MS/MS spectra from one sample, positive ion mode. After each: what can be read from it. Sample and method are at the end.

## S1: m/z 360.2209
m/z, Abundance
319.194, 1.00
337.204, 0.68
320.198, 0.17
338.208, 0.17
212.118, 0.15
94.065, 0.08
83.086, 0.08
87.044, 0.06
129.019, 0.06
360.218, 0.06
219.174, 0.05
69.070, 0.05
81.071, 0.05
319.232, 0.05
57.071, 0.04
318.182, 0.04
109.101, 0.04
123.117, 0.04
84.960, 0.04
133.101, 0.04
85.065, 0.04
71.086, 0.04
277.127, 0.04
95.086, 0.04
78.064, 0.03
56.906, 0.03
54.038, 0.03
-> Small ions: 94.065 C6H8N+, 87.044 C4H7O2+, 83.086 C6H11+. RT 2402 s.

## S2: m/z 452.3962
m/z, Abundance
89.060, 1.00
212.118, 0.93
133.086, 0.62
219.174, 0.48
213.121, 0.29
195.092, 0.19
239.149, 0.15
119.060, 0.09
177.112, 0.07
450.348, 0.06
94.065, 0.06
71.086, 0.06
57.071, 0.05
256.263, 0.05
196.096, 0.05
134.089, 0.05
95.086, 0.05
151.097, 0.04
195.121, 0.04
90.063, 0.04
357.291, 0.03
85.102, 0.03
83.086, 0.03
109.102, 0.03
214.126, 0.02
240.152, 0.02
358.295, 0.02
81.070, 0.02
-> Small ions: 133.086 C6H13O3+, 119.060 C7H7N2+, 94.065 C6H8N+, 89.060 C4H9O2+, 71.086 C5H11+. Often a marker: 133.086 (polyethylene glycol unit), 89.060 (polyethylene glycol unit); isomers are possible. RT 2404 s.

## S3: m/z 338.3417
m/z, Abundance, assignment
88.022, 1.00, 
69.071, 0.79, C5H9+
189.005, 0.76, 
83.086, 0.71, C6H11+
97.102, 0.68, C7H13+
57.071, 0.66, C4H9+
95.086, 0.63, C7H11+
81.070, 0.48, C6H9+
135.117, 0.42, C10H15+
191.001, 0.40, 
111.117, 0.39, C8H15+
71.086, 0.36, C5H11+
85.102, 0.33, C6H13+
109.102, 0.30, C8H13+
174.990, 0.30, 
121.101, 0.30, C9H13+
225.042, 0.28, 
149.133, 0.27, C11H17+ (C11H27NO lost)
114.092, 0.27, C6H12NO+
55.055, 0.26, C4H7+
123.117, 0.26, C9H15+
203.020, 0.23, 
338.342, 0.22, C22H44NO+ (precursor)
107.086, 0.22, C8H11+
185.011, 0.21, 
128.107, 0.21, C7H14NO+
111.081, 0.21, C7H11O+
67.055, 0.20, C5H7+
-> The ion is C22H44NO+. Class: Fatty Acyls. RT 2404 s.

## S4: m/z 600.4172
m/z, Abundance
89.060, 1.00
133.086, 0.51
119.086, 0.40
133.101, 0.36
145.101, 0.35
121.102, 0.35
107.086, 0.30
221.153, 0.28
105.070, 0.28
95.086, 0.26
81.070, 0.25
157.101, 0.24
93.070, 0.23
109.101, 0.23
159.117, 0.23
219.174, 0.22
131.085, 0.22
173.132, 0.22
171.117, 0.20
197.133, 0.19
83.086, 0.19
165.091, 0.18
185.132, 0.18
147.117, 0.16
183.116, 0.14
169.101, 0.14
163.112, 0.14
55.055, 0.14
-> Small ions: 173.132 C13H17+, 171.117 C13H15+, 169.101 C13H13+, 163.112 C11H15O+, 159.117 C12H15+, 157.101 C12H13+, 147.117 C11H15+, 145.101 C11H13+, 133.101 C10H13+, 133.086 C6H13O3+, 131.085 C10H11+, 121.102 C9H13+, 119.086 C9H11+, 109.101 C8H13+, 107.086 C8H11+, 105.070 C8H9+, 95.086 C7H11+, 93.070 C7H9+, 89.060 C4H9O2+, 83.086 C6H11+, 81.070 C6H9+. Often a marker: 133.086 (polyethylene glycol unit), 89.060 (polyethylene glycol unit); isomers are possible. RT 2405 s.

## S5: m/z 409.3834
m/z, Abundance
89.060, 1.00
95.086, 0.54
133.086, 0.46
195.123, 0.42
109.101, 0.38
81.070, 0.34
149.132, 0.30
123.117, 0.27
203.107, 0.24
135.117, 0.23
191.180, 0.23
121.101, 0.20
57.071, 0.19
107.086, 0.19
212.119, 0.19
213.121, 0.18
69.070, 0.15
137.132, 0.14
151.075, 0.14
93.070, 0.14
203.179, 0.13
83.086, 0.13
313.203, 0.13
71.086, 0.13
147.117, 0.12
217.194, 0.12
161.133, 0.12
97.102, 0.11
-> Small ions: 161.133 C12H17+, 151.075 C9H11O2+, 149.132 C11H17+, 147.117 C11H15+, 137.132 C10H17+, 135.117 C10H15+, 133.086 C6H13O3+, 123.117 C9H15+, 121.101 C9H13+, 109.101 C8H13+, 107.086 C8H11+, 97.102 C7H13+, 95.086 C7H11+, 93.070 C7H9+, 89.060 C4H9O2+, 83.086 C6H11+, 81.070 C6H9+, 71.086 C5H11+. Often a marker: 133.086 (polyethylene glycol unit), 89.060 (polyethylene glycol unit); isomers are possible. RT 2405 s.

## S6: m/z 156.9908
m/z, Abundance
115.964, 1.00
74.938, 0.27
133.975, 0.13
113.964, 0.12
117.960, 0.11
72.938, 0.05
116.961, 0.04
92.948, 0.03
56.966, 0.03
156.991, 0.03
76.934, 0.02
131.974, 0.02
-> Likely inorganic or metal-containing ion. RT 2405 s.

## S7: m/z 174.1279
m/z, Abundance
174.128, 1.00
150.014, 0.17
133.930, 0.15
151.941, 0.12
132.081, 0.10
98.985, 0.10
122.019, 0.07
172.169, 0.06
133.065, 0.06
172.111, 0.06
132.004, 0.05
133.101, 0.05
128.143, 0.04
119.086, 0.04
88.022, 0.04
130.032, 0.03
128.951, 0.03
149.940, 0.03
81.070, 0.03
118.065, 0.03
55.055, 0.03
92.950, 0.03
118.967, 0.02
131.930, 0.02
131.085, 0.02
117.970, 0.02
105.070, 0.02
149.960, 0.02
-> Mass differences fit C3H6 to 132.081, C4H8 to 118.065. Small ions: 133.101 C10H13+, 132.081 C9H10N+, 131.085 C10H11+, 119.086 C9H11+, 118.065 C8H8N+, 105.070 C8H9+, 81.070 C6H9+. RT 2405 s.

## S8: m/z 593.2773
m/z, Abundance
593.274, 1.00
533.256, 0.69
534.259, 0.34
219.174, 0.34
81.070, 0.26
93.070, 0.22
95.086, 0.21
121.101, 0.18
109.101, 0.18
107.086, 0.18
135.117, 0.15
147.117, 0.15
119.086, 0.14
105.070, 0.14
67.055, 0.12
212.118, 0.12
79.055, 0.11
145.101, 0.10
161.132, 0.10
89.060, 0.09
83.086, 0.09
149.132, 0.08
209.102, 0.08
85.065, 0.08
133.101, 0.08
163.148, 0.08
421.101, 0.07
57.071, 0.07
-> Small ions: 163.148 C12H19+, 147.117 C11H15+, 145.101 C11H13+, 135.117 C10H15+, 121.101 C9H13+, 109.101 C8H13+, 107.086 C8H11+, 105.070 C8H9+, 95.086 C7H11+, 93.070 C7H9+, 89.060 C4H9O2+, 85.065 C5H9O+, 83.086 C6H11+, 81.070 C6H9+, 67.055 C5H7+. RT 2405 s.

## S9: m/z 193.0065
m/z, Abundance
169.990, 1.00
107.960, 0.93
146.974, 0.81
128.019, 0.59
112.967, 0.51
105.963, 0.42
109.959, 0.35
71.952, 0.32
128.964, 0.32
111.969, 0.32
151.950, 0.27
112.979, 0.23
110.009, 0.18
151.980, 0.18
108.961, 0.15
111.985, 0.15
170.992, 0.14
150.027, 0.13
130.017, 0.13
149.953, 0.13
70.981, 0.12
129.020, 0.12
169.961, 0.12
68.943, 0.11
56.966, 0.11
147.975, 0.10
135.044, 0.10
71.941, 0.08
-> Likely inorganic or metal-containing ion. RT 2407 s.

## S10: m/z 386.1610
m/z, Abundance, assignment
219.174, 1.00, C15H23O+ (C7H5NS2 lost)
220.177, 0.16, 
105.070, 0.10, C8H9+
95.086, 0.08, C7H11+
57.071, 0.06, C4H9+
109.065, 0.06, C7H9O+
384.145, 0.05, 
81.070, 0.05, C6H9+
217.158, 0.04, 
97.065, 0.04, C6H9O+
167.994, 0.04, 
321.226, 0.04, 
121.102, 0.04, 
97.101, 0.04, 
93.070, 0.04, 
89.060, 0.04, 
159.117, 0.03, 
123.117, 0.03, 
87.044, 0.03, 
147.117, 0.03, 
367.337, 0.03, 
212.119, 0.03, 
83.086, 0.03, 
352.173, 0.03, 
71.086, 0.03, 
133.086, 0.03, 
109.101, 0.03, 
107.086, 0.03, 
-> Tentative composition C22H28NOS2+. Class: Benzothiazoles. RT 2409 s.

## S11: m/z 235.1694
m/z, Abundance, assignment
235.169, 1.00, C15H23O2+ (precursor)
179.107, 0.24, C11H15O2+ (C4H8 lost)
57.071, 0.18, C4H9+ (C11H14O2 lost)
172.977, 0.05, 
213.012, 0.04, 
154.967, 0.03, 
180.110, 0.03, 
125.965, 0.02, 
233.154, 0.02, 
109.959, 0.01, 
107.960, 0.01, 
104.071, 0.01, 
123.044, 0.01, C7H7O2+ (C8H16 lost)
81.070, 0.01, C6H9+ (C9H14O2 lost)
131.951, 0.01, 
95.086, 0.01, C7H11+ (C8H12O2 lost)
190.987, 0.01, 
83.930, 0.01, 
149.962, 0.01, 
107.086, 0.01, 
195.994, 0.01, 
121.101, 0.01, 
109.101, 0.01, 
153.948, 0.01, 
219.138, 0.01, 
195.088, 0.01, 
58.074, 0.01, 
112.979, 0.01, 
-> Ion C15H23O2+, likely [M+H]+ of C15H22O2; structure open. A better scan would help confirm this. RT 2410 s.
Possible structures for C15H22O2 [M+H]+ (probability): 3,5-Ditert-butyl-4-hydroxybenzaldehyde, CC(C)(C)c1cc(C=O)cc(C(C)(C)C)c1O 0.23 | 3,5-Di-tert-butylsalicylaldehyde, CC(C)(C)c1cc(C=O)c(O)c(C(C)(C)C)c1 0.04 | not listed 0.73

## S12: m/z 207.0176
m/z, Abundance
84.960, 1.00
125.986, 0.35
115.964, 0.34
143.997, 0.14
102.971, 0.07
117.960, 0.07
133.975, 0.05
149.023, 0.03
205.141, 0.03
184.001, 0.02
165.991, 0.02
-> Likely inorganic or metal-containing ion. RT 2415 s.

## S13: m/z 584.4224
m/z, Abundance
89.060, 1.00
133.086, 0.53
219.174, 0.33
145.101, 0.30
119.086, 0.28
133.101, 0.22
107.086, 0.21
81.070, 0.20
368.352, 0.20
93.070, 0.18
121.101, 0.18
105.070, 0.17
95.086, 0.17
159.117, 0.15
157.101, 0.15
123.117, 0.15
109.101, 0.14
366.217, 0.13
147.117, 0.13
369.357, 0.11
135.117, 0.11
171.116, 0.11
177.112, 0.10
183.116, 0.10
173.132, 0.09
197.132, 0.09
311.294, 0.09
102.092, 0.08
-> Small ions: 173.132 C13H17+, 159.117 C12H15+, 147.117 C11H15+, 145.101 C11H13+, 135.117 C10H15+, 133.101 C10H13+, 133.086 C6H13O3+, 123.117 C9H15+, 121.101 C9H13+, 119.086 C9H11+, 109.101 C8H13+, 107.086 C8H11+, 105.070 C8H9+, 102.092 C5H12NO+, 95.086 C7H11+, 93.070 C7H9+, 89.060 C4H9O2+. Often a marker: 133.086 (polyethylene glycol unit), 89.060 (polyethylene glycol unit); isomers are possible. RT 2418 s.

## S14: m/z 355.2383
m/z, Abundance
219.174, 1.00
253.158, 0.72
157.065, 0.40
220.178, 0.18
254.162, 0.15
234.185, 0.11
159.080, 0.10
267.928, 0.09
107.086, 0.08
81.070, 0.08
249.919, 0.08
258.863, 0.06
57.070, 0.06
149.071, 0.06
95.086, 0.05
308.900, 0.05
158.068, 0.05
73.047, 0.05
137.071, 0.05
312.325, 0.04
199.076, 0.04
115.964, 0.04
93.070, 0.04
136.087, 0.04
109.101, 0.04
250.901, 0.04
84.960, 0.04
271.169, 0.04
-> Small ions: 157.065 C11H9O+, 107.086 C8H11+, 95.086 C7H11+, 81.070 C6H9+. Tentative formulas, best first: C22H31N2O2+ 0.40. RT 2421 s.

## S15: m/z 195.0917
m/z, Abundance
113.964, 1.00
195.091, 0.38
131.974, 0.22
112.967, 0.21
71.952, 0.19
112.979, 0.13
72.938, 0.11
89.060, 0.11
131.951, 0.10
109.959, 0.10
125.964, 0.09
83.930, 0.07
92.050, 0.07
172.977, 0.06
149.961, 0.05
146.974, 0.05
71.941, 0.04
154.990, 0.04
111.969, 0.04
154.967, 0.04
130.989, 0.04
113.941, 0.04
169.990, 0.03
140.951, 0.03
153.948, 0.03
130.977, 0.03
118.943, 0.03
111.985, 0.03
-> Likely inorganic or metal-containing ion. RT 2422 s.

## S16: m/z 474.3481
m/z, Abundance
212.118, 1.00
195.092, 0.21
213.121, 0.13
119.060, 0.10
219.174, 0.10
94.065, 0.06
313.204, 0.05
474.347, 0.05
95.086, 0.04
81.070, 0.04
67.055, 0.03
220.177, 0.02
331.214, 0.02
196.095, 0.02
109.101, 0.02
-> Small ions: 119.060 C7H7N2+, 94.065 C6H8N+. RT 2423 s.

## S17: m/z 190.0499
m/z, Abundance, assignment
149.023, 1.00, C8H5O3+ (C2H3N lost)
105.963, 0.44, 
149.953, 0.16, 
150.027, 0.10, 
128.019, 0.08, 
167.963, 0.06, 
140.951, 0.04, 
121.029, 0.03, 
110.009, 0.02, 
-> Tentative composition C10H8NO3+. RT 2423 s.

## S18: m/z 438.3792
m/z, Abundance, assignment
89.060, 1.00, 
133.086, 0.69, 
222.102, 0.19, 
239.149, 0.18, C10H23O6+ (C13H29N lost)
219.174, 0.18, C15H23O+
81.070, 0.11, C6H9+
57.070, 0.10, C4H9+
95.086, 0.09, C7H11+
109.101, 0.09, C8H13+
177.112, 0.09, 
71.086, 0.07, C5H11+
83.086, 0.06, C6H11+
97.101, 0.06, C7H13+
121.101, 0.06, C9H13+
212.118, 0.05, 
90.063, 0.05, 
340.321, 0.05, C21H42NO2+ (C2H10O4 lost)
67.055, 0.04, C5H7+
69.070, 0.04, C5H9+
123.117, 0.04, 
151.097, 0.04, 
87.045, 0.04, 
165.092, 0.04, 
85.101, 0.04, 
135.117, 0.03, 
107.086, 0.03, 
55.055, 0.03, 
161.029, 0.03, 
-> Tentatively 2-[2-[2-[2-(2-tridecoxyethoxy)ethoxy]ethoxy]ethoxy]ethanol, CCCCCCCCCCCCCOCCOCCOCCOCCOCCO or a related isomer (C23H48O6, [M+NH4]+). Class: Organooxygen compounds. A better scan would help confirm this. RT 2424 s.
Possible structures for C23H48O6 [M+NH4]+ (probability): 2-[2-[2-[2-(2-tridecoxyethoxy)ethoxy]ethoxy]ethoxy]ethanol, CCCCCCCCCCCCCOCCOCCOCCOCCOCCO 0.35 | not listed 0.65

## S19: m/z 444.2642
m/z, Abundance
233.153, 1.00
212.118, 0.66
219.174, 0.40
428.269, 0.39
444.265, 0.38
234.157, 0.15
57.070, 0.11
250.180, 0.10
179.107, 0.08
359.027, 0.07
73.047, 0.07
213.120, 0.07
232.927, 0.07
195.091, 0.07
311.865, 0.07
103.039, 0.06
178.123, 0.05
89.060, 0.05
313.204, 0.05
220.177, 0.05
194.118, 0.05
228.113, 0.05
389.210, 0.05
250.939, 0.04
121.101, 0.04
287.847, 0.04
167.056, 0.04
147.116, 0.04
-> Tentative formulas, best first: C28H34N3O2+ 0.64. The first would be C28H33N3O2 as [M+H]+. Assuming C28H34N3O2+: peaks explained: 250.180 C15H24NO2+, 233.153 C15H21O2+, 228.113 C13H14N3O+, 219.174 C15H23O+, 212.118 C13H14N3+, 195.091 C13H11N2+, 194.118 C11H16NO2+, 179.107 C11H15O2+, 178.123 C11H16NO+, 147.116 C11H15+, 121.101 C9H13+, 57.070 C4H9+. RT 2426 s.

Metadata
Sample origin: Nelumbo nucifera
Instrument: Q Exactive
Study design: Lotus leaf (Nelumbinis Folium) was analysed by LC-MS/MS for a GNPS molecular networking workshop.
Material: leaf
Method: Q Exactive
Study: Workshop molecular network
Accession: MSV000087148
